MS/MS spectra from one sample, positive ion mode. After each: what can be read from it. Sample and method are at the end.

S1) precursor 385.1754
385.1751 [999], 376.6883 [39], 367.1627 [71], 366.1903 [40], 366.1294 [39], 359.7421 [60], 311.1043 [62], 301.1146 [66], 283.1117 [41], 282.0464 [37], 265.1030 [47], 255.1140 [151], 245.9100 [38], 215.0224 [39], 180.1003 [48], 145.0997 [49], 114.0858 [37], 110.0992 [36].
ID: Tentative composition C21H25N2O5+. tR 300 s.

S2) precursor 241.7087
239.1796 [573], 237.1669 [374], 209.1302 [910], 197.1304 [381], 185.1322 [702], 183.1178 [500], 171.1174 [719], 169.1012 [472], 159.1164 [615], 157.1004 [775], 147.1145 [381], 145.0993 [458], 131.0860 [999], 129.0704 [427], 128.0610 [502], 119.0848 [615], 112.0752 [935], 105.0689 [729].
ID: No formula scored well. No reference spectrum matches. tR 303 s.

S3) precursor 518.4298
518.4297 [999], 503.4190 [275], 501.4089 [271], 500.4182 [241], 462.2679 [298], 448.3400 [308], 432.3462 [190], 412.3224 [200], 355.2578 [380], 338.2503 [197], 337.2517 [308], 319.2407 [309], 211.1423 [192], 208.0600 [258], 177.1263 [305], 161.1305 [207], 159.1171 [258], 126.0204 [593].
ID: Tentative composition C31H56N3O3+. tR 306 s.

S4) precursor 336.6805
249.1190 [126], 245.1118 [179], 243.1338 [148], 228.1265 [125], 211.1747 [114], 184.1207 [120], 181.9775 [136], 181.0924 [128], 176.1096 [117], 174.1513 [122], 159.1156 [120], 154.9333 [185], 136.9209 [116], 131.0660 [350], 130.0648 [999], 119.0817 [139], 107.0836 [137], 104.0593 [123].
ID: Fragments with one fitting formula: 130.0648 C9H8N+. Possible markers: 130.0648 (indole methylene). No formula scored well. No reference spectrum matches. tR 306 s.

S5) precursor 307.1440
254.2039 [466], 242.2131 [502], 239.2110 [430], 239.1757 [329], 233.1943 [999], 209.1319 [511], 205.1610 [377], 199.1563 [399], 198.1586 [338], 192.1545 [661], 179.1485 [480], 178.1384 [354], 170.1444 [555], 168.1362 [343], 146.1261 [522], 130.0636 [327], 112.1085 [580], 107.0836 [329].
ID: No formula scored well. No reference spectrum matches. tR 308 s.

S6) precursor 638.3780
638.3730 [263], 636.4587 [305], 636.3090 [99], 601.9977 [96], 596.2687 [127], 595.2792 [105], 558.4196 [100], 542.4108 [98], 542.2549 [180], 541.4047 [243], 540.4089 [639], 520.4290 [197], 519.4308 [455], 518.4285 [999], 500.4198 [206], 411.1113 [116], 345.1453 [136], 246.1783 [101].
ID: Tentative composition C31H57N3NaO7S+. Another ion of the same compound would help confirm this. Estimated probability 0.67. tR 308 s.
Peaks:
- m/z 638.3730 precursor
- m/z 558.4196 C31H57N3NaO4+ (SO3 lost)
- m/z 540.4089 C31H55N3NaO3+ (H2O4S lost)
- m/z 518.4285 C29H57N3NaO3+ (C2O4S lost)
- m/z 500.4198 C29H55N3NaO2+ (C2H2O5S lost)
- m/z 246.1783 C11H24N3O3+

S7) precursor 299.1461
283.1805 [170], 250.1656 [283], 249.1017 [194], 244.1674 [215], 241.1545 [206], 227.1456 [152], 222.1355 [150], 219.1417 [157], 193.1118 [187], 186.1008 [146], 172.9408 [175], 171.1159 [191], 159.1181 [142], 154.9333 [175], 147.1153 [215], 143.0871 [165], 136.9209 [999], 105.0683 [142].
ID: Fragments with one fitting formula: 171.1159 C13H15+. No formula scored well. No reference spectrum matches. tR 319 s.

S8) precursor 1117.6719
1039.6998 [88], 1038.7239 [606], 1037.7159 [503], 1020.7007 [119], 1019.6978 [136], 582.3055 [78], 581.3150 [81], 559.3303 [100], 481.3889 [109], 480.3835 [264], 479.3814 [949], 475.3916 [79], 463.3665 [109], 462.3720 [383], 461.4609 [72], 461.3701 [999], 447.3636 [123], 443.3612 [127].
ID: Ion C56H101N4O14S2+, likely [2M+H]+ of C28H50N2O7S; structure open. Another ion of the same compound would help confirm this. Estimated probability 0.78. tR 322 s.
Peaks:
- m/z 1039.6998 C55H99N4O12S+ (CH2O2S lost)
- m/z 1037.7159 C56H101N4O11S+ (SO3 lost)
- m/z 1020.7007 C56H98N3O13+ (H3NOS2 lost)

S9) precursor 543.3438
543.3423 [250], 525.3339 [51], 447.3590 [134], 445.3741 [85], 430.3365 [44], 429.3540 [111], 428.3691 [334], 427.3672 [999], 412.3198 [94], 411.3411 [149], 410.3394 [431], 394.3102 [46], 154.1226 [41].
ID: Tentative composition C28H51N2O6S+. Estimated probability 0.76. tR 323 s.
Peaks:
- m/z 543.3423 precursor
- m/z 525.3339 C28H49N2O5S+ (H2O lost)
- m/z 429.3540 C25H49O5+ (C3H2N2OS lost)
- m/z 427.3672 C25H51N2OS+ (C3O5 lost)
- m/z 154.1226 C9H16NO+

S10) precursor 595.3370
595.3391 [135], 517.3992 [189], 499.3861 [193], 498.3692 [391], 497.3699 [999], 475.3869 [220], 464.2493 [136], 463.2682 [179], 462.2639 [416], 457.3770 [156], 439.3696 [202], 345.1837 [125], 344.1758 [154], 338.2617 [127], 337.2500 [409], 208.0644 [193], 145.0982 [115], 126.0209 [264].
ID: Ion C29H52N2NaO7S+, likely [M+Na]+ of C29H52N2O7S; structure open. Another ion of the same compound would help confirm this. Estimated probability 0.89. tR 326 s.
Peaks:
- m/z 595.3391 precursor
- m/z 499.3861 C29H52N2NaO3+ (O4S lost)
- m/z 497.3699 C29H50N2NaO3+ (H2O4S lost)
- m/z 475.3869 C27H52N2NaO3+ (C2O4S lost)
- m/z 457.3770 C27H50N2NaO2+ (C2H2O5S lost)
- m/z 208.0644 C7H14NO4S+
- m/z 126.0209 C2H8NO3S+

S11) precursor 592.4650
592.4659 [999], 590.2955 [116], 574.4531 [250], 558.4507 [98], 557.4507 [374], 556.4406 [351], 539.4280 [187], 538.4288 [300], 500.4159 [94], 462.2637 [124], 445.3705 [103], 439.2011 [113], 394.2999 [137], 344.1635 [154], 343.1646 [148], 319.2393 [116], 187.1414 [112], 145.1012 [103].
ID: Losses from the precursor: H2O to 574.4531, 2 H2O to 556.4406. Fragments with one fitting formula: 145.1012 C11H13+. No formula scored well. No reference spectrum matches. tR 349 s.

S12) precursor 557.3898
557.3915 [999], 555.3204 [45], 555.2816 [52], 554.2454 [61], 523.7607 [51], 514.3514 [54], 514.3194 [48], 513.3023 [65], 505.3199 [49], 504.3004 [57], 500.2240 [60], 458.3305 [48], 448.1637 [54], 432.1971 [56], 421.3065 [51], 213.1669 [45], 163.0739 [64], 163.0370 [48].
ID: The ion is C31H54N2NaO5+. Another ion of the same compound would help confirm this. tR 350 s.

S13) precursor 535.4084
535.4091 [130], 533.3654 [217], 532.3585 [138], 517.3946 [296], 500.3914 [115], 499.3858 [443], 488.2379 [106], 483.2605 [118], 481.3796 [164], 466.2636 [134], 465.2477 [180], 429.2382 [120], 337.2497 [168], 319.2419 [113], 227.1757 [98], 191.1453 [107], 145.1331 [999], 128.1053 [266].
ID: Ion C31H55N2O5+, likely [M+H]+ of C31H54N2O5; structure open. Estimated probability 0.78. tR 350 s.
Peaks:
- m/z 535.4091 precursor
- m/z 517.3946 C31H53N2O4+ (H2O lost)
- m/z 499.3858 C31H51N2O3+ (2 H2O lost)
- m/z 481.3796 C31H49N2O2+ (3 H2O lost)
- m/z 337.2497 C19H33N2O3+ (C12H22O2 lost)
- m/z 227.1757 C12H23N2O2+
- m/z 145.1331 C7H17N2O+
- m/z 128.1053 C7H14NO+
Candidates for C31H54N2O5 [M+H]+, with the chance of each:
- CC(=O)NCCCCCNC(=O)CCC(C)C1CCC2C3C(O)C(O)C4CC(O)CCC4(C)C3CCC12C (in silico): 0.13
- CC(CCC(=O)NCCCN1CCOCC1)C1CCC2C3C(O)CC4CC(O)CCC4(C)C3CC(O)C12C: 0.07
- something else: 0.80

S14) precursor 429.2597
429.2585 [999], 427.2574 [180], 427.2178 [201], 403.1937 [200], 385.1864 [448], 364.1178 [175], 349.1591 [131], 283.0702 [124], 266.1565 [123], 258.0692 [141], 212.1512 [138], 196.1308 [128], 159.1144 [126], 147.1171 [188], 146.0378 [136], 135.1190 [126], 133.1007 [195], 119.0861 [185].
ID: The ion is C24H38NaO5+. Another ion of the same compound would help confirm this. Some main peaks are unassigned, so the spectrum may be mixed. tR 356 s.

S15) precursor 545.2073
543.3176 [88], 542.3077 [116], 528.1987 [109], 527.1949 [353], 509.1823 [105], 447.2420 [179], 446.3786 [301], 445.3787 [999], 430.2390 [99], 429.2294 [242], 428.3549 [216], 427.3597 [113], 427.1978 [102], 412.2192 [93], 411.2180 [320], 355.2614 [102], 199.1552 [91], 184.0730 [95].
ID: Losses from the precursor: H2O to 527.1949, 2 H2O to 509.1823. No formula scored well. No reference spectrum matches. tR 362 s.

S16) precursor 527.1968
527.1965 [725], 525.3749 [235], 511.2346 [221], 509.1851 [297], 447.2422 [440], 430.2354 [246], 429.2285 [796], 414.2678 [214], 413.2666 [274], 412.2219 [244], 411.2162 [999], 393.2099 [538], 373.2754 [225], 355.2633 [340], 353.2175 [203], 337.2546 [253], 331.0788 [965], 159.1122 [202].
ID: Losses from the precursor: H2O to 509.1851, SO3 to 447.2422. No formula scored well. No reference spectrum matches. tR 362 s.

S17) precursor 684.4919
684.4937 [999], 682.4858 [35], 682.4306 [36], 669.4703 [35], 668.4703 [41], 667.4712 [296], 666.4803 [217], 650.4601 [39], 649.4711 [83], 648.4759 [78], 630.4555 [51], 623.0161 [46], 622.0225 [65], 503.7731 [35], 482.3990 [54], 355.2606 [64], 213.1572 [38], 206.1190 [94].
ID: Losses from the precursor: H2O to 666.4803, 3 H2O to 630.4555. No formula scored well. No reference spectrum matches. tR 365 s.

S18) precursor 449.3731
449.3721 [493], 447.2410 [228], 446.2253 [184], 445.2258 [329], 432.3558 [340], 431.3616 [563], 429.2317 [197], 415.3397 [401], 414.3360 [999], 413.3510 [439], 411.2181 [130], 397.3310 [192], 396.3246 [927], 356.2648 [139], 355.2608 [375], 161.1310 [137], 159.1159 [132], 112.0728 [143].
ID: Ion C27H49N2O3+, likely [M+H]+ of C27H48N2O3; structure open. Estimated probability 0.77. tR 378 s.
Peaks:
- m/z 449.3721 precursor
- m/z 431.3616 C27H47N2O2+ (H2O lost)
- m/z 414.3360 C27H44NO2+ (H2O + NH3 lost)
- m/z 413.3510 C27H45N2O+ (2 H2O lost)
- m/z 397.3310 C27H43NO+•
- m/z 396.3246 C27H42NO+ (2 H2O + NH3 lost)
- m/z 161.1310 C12H17+
- m/z 159.1159 C12H15+
Candidates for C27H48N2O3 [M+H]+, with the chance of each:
- CC(CCC(=O)NCCCN)C1CCC2C3CCC4CC(O)CCC4(C)C3CC(O)C12C (in silico): 0.05
- CC(CCC(=O)NCCCN)C1CCC2C3CC(O)C4CC(O)CCC4(C)C3CCC12C (in silico): 0.05
- something else: 0.90

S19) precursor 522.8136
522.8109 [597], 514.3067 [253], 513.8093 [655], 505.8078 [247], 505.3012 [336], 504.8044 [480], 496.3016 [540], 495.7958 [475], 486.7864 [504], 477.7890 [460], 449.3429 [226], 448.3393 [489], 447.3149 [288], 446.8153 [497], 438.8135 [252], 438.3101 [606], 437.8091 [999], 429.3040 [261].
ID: Losses from the precursor: H2O to 504.8044, CH3NO to 477.7890. No formula scored well. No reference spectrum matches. tR 400 s.

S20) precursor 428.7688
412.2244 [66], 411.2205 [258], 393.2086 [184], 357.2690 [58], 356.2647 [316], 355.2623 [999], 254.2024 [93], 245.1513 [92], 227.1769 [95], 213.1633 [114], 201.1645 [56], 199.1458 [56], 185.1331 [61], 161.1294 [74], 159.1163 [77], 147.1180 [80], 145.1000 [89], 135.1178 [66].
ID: Fragments with one fitting formula: 159.1163 C12H15+. No formula scored well. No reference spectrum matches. tR 415 s.

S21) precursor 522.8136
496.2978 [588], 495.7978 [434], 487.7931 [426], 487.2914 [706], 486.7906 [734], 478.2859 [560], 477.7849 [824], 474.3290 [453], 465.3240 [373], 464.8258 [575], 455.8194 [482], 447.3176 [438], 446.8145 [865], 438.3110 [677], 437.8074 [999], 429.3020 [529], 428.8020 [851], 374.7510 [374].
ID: Likely inorganic or metal-containing ion. Estimated probability 0.80. tR 424 s.

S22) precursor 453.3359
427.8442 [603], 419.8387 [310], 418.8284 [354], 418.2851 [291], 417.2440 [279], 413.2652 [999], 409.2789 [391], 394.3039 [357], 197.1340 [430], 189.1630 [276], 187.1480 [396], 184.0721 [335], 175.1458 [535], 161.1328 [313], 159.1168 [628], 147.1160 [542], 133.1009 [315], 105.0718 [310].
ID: Fragments with one fitting formula: 161.1328 C12H17+, 159.1168 C12H15+, 147.1160 C11H15+, 133.1009 C10H13+. No formula scored well. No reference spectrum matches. tR 452 s.

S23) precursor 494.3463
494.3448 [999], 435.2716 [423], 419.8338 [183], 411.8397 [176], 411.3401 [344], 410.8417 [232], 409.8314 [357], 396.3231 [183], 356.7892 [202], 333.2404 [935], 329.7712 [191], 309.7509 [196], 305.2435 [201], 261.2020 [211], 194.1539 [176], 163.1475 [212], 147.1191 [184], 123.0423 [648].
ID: Tentative composition C28H48NO6+. Some main peaks are unassigned, so the spectrum may be mixed. tR 453 s.

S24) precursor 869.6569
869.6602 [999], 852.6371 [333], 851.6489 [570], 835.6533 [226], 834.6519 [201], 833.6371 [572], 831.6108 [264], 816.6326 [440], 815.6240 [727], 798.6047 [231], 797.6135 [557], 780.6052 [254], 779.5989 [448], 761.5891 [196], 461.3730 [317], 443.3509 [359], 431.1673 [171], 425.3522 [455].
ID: Ion C52H89N2O8+, likely [M+H]+ of C52H88N2O8; structure open. Estimated probability 0.74. tR 455 s.
Peaks:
- m/z 852.6371 C52H86NO8+ (NH3 lost)
- m/z 851.6489 C52H87N2O7+ (H2O lost)
- m/z 833.6371 C52H85N2O6+ (2 H2O lost)
- m/z 816.6326 C49H86NO8+ (C3H3N lost)
- m/z 815.6240 C52H83N2O5+ (3 H2O lost)
- m/z 798.6047 C52H80NO5+ (H9NO3 lost)
- m/z 797.6135 C52H81N2O4+ (H8O4 lost)
- m/z 780.6052 C49H82NO6+ (C3H7NO2 lost)
- m/z 779.5989 C52H79N2O3+ (H10O5 lost)
- m/z 761.5891 C46H81O8+ (C6H8N2 lost)
- m/z 443.3509 C29H47O3+
- m/z 431.1673 C23H27O8+
- m/z 425.3522 C28H45N2O+
Candidates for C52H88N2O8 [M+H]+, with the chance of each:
- CC(CCC(=O)NCCCN(C)C(=O)CCC(C)C1CCC2C3C(O)CC4CC(O)CCC4(C)C3CC(O)C12C)C1CCC2C3C(O)CC4CC(O)CCC4(C)C3CC(O)C12C: 0.49
- something else: 0.51

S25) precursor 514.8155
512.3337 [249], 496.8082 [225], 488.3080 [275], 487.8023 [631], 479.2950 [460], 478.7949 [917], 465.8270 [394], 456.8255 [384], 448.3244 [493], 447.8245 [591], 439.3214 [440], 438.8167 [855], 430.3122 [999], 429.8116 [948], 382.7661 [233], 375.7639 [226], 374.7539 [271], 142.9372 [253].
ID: Losses from the precursor: HCN to 487.8023, 2 H2O to 478.7949. No formula scored well. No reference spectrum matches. tR 462 s.

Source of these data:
Organism: Mus musculus
MS platform: maXis
Preparation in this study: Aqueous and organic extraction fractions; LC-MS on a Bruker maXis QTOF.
Sample metadata: material: stool; extract: aqueous
Title: Mouse dataset
